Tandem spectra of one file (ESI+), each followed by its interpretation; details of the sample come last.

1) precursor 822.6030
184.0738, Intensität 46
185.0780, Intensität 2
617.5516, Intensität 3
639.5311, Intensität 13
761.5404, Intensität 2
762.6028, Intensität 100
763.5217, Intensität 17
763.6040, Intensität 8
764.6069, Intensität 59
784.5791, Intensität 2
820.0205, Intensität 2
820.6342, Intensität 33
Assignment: Tentative composition C47H85NO8P+. Elutes at 7.2 min.

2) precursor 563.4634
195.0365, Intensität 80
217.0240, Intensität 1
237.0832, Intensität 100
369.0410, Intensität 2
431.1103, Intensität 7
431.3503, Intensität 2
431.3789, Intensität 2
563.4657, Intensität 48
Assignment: Formula candidates: C32H68O3PS+, score 0.10. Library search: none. Elutes at 7.4 min.

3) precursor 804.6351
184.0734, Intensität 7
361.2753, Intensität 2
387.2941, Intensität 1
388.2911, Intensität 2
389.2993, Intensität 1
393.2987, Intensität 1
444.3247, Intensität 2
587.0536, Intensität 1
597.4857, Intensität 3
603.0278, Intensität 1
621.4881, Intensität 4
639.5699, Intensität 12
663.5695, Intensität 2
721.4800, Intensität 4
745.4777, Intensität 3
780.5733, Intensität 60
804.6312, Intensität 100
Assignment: Tentative composition C46H87NNaO8+. This ion alone may not settle the call. Elutes at 7.4 min.

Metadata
Sample origin: Mus musculus
Run details: material: plasma; treatment: control diet (maternal); time: 10.4 months of age; method: QTOF positive mode
Project: Metabolomics Workbench ST000779 - GNPS - Lipidomics pilot project for mice exposure to bisphenol A and high fat diets
